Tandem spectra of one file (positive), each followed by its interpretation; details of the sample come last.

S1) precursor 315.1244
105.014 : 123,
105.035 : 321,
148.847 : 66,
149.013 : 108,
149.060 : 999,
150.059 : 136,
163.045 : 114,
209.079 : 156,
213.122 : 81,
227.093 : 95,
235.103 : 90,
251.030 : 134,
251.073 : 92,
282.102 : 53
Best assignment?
C18H19O5+; most likely C18H18O5 as [M+H]+. No structure assigned. A better scan would help confirm this. Estimated probability 0.76. Observed at 136 s.
Ranked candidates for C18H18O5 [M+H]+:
- Diethylene glycol dibenzoate, O=C(OCCOCCOC(=O)c1ccccc1)c1ccccc1 13%
- none of these 87%
Annotated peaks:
- 105.035 = C7H5O+
- 149.060 = C9H9O2+ loss of C9H10O3
- 209.079 = C11H13O4+ loss of C7H6O
- 227.093 = C11H15O5+ loss of C7H4
- 251.073 = C16H11O3+ loss of C2H8O2

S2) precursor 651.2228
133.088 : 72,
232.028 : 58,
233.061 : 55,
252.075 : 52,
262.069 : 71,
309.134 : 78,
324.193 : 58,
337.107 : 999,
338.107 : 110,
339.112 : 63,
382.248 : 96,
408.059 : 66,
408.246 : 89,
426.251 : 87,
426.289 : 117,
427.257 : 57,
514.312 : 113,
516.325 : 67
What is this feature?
The ion is C36H36NaO10+. A better scan would help confirm this. Estimated probability 0.93. Observed at 154 s.

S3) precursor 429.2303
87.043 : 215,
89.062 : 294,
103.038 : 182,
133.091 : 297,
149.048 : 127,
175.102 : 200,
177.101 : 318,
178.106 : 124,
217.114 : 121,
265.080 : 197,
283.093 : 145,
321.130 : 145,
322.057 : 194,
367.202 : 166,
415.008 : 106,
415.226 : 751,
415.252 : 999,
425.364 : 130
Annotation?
Ion formula probably C18H37O11+. The call may need more than this one scan. Much of the strong signal is not assigned to this ion. Observed at 155 s.

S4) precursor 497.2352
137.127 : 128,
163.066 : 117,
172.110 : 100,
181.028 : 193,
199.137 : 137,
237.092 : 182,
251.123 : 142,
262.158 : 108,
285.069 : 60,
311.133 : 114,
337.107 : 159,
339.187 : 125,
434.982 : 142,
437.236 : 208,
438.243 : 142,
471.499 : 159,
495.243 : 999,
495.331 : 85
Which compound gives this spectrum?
Ion formula probably C20H42KO11+. Another ion of the same compound would help confirm this. Observed at 160 s.

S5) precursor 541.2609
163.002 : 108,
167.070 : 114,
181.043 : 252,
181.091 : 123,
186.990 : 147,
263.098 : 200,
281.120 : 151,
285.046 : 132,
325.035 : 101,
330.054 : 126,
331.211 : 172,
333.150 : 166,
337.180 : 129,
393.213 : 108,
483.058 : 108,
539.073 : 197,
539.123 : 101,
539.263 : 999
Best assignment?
Ion formula probably C22H46KO12+. Another ion of the same compound would help confirm this. Observed at 166 s.

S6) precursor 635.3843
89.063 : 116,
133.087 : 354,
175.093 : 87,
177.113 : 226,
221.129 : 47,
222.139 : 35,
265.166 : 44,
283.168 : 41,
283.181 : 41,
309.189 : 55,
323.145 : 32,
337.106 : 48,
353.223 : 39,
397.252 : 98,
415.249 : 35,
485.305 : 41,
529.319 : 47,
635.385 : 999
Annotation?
Likely HO-PEG14-OH, OCCOCCOCCOCCOCCOCCOCCOCCOCCOCCOCCOCCOCCOCCO (C28H58O15, [M+H]+). Estimated probability 0.83. Observed at 180 s.
Ranked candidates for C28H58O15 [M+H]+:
- HO-PEG14-OH, OCCOCCOCCOCCOCCOCCOCCOCCOCCOCCOCCOCCOCCOCCO 83%
- none of these 17%
Annotated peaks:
- 133.087 = C6H13O3+
- 177.113 = C8H17O4+
- 265.166 = C12H25O6+
- 283.168 = C19H23O2+
- 309.189 = C14H29O7+
- 529.319 = C24H49O12+ loss of C4H10O3
- 635.385 = C28H59O15+ (precursor)

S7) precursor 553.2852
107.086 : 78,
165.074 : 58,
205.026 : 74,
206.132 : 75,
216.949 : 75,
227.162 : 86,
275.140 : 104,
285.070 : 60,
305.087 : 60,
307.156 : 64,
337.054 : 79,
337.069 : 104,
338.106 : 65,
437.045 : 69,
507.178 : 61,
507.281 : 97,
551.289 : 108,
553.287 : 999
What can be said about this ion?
Neutral losses: CH2O2 to 507.281. By mass alone: 107.086 C8H11+. Observed at 183 s.

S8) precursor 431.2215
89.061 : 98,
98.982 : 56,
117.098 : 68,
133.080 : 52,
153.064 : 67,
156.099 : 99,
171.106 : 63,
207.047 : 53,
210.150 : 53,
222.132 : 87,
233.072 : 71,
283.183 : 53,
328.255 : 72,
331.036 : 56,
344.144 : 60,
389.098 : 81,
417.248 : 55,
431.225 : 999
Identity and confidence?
By mass alone: 89.061 C4H9O2+. Commonly read as 89.061 (polyethylene glycol unit), though other structures fit. Observed at 220 s.

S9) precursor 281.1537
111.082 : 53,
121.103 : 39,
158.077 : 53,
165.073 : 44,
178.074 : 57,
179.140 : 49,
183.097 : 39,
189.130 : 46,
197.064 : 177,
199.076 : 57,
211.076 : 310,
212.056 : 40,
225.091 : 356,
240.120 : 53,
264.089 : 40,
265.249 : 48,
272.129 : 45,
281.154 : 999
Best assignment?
C19H21O2+; most likely C19H20O2 as [M+H]+. No structure assigned. Observed at 227 s.

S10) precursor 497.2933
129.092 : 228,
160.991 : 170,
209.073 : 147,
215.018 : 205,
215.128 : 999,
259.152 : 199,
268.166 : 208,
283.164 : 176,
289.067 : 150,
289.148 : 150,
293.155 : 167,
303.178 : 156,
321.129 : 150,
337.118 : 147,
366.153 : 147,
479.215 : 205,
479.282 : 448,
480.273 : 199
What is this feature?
The ion is C23H45O11+. A better scan would help confirm this. Observed at 227 s.

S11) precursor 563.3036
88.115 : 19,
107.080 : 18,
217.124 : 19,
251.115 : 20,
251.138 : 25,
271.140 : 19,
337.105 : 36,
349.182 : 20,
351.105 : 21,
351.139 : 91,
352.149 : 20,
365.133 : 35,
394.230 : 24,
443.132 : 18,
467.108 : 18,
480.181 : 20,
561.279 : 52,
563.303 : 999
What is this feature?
No annotation. Observed at 230 s.

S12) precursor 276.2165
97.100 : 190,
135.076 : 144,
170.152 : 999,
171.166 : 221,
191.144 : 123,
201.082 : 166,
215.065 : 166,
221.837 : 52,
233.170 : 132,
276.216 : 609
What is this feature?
Likely N-[2-[2-(2-hydroxyethoxy)ethoxy]ethyl]octanamide, CCCCCCCC(=O)NCCOCCOCCO (C14H29NO4, [M+H]+). Likely class: Carboxylic acids and derivatives. A better scan would help confirm this. Estimated probability 0.74. Observed at 233 s.
Ranked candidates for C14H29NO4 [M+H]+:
- N-[2-[2-(2-hydroxyethoxy)ethoxy]ethyl]octanamide, CCCCCCCC(=O)NCCOCCOCCO 74%
- none of these 26%
Annotated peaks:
- 97.100 = C7H13+ loss of C7H17NO4
- 170.152 = C10H20NO+ loss of C4H10O3
- 191.144 = C13H19O+ loss of CH11NO3
- 276.216 = C14H30NO4+ (precursor)

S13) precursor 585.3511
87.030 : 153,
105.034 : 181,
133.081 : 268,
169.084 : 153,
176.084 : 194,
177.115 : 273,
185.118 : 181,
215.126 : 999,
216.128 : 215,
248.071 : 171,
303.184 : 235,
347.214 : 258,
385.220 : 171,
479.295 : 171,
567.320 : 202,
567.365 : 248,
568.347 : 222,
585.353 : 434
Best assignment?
Ion formula probably C27H53O13+. Another ion of the same compound would help confirm this. Observed at 233 s.

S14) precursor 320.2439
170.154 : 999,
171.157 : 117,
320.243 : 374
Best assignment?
Tentatively N-[2-[2-[2-(2-hydroxyethoxy)ethoxy]ethoxy]ethyl]octanamide, CCCCCCCC(=O)NCCOCCOCCOCCO (C16H33NO5, [M+H]+). Likely class: Carboxylic acids and derivatives. Estimated probability 0.60. Observed at 237 s.
Ranked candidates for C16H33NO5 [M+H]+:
- N-[2-[2-[2-(2-hydroxyethoxy)ethoxy]ethoxy]ethyl]octanamide, CCCCCCCC(=O)NCCOCCOCCOCCO 60%
- none of these 40%
Annotated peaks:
- 170.154 = C10H20NO+ loss of C6H14O4
- 320.243 = C16H34NO5+ (precursor)

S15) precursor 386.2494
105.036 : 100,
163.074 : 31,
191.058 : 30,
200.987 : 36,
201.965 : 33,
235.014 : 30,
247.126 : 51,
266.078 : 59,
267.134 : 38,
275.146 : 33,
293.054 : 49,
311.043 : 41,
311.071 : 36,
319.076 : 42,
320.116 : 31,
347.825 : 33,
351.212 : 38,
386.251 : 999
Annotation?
Neutral losses: H2O + NH3 to 351.212. Observed at 243 s.

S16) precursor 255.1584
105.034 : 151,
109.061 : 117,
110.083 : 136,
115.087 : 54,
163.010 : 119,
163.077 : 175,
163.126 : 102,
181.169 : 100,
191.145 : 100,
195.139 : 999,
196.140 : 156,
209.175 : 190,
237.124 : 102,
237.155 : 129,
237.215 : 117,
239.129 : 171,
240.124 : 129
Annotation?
Neutral losses: C2H4O2 to 195.139. Ranked ion formulas (unconfirmed): C14H23O4+ 0.22. Observed at 269 s.

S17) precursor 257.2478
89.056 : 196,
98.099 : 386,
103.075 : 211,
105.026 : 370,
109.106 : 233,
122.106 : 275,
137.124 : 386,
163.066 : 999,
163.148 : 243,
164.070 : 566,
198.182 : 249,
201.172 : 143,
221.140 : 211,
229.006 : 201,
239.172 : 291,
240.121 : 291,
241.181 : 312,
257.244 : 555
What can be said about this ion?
Ion formula probably C16H33O2+. A better scan would help confirm this. Much of the strong signal is not assigned to this ion. Observed at 274 s.

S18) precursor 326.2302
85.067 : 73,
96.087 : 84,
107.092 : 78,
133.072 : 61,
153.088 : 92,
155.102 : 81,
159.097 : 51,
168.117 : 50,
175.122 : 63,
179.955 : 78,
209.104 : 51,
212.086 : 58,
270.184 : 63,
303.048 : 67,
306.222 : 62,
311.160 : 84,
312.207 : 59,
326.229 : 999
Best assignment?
Not annotated. Observed at 279 s.

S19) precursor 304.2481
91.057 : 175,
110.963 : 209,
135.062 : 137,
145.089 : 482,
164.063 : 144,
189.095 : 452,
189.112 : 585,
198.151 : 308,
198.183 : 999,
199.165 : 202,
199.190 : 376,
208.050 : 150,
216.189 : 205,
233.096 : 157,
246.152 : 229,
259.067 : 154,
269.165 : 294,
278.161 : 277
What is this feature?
The ion is C16H34NO4+. A better scan would help confirm this. Observed at 279 s.

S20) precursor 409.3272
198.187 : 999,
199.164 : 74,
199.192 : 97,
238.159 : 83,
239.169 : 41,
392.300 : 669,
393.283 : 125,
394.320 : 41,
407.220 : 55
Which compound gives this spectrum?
Ion formula probably C20H45N2O6+. Another ion of the same compound would help confirm this. Estimated probability 0.67. Observed at 283 s.
Annotated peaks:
- 198.187 = C12H24NO+
- 392.300 = C20H42NO6+ loss of NH3

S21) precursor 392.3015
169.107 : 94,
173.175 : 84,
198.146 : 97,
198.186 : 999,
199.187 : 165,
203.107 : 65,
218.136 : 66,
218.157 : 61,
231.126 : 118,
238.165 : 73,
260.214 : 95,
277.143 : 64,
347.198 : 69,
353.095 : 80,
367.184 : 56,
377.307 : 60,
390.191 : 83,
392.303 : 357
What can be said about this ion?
C20H42NO6+; most likely C20H41NO6 as [M+H]+. No structure assigned. A better scan would help confirm this. Estimated probability 0.76. Observed at 285 s.
Ranked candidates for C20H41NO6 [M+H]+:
- CCCCCCCCCC(=O)NCCOCCOCCOCCOCCO (in silico) 16%
- none of these 84%
Annotated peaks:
- 198.186 = C12H24NO+ loss of C8H18O5
- 203.107 = C13H15O2+ loss of C7H27NO4
- 238.165 = C10H24NO5+ loss of C10H18O
- 392.303 = C20H42NO6+ (precursor)

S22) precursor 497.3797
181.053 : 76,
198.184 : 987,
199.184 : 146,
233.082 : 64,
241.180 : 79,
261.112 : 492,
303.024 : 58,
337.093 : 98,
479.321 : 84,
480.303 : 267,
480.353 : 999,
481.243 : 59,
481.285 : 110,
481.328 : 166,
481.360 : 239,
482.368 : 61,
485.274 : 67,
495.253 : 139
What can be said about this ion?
Neutral losses: NH3 to 480.353. Ranked ion formulas (unconfirmed): C24H53N2O8+ 0.26. Observed at 287 s.

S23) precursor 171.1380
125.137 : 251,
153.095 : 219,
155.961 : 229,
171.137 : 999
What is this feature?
C10H19O2+; most likely C10H18O2 as [M+H]+. No structure assigned. Observed at 293 s.

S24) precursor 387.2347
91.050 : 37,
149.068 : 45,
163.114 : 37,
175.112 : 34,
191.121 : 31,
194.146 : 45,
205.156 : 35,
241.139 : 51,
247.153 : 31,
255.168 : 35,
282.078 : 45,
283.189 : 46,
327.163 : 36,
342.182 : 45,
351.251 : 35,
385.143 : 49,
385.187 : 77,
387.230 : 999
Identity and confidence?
No annotation. Observed at 295 s.

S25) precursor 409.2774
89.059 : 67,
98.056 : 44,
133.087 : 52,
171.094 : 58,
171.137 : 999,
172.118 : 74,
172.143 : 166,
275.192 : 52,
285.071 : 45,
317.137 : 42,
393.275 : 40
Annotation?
Ion formula probably C20H41O8+. Estimated probability 0.55. Observed at 296 s.
Ranked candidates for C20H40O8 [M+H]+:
- CCCCC(CC)C(=O)OCCOCCOCCOCCOCCOCCO 4%
- CCCCCCCC(=O)OCCOCCOCCOCCOC(O)CCCO 4%
- CCCCCCCC(=O)OCCOCCOCCOCCOCCOCCO 3%
- none of these 89%
Annotated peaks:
- 89.059 = C4H9O2+
- 133.087 = C6H13O3+
- 171.137 = C10H19O2+

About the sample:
Species: Homo sapiens
Instrument: maXis
Run details: extract: 80% methanol; treatment: decomposition of donor body outdoors; clinical group: deceased; method: reverse phase C18, positive ESI, maXis II; material: skin swab
Study: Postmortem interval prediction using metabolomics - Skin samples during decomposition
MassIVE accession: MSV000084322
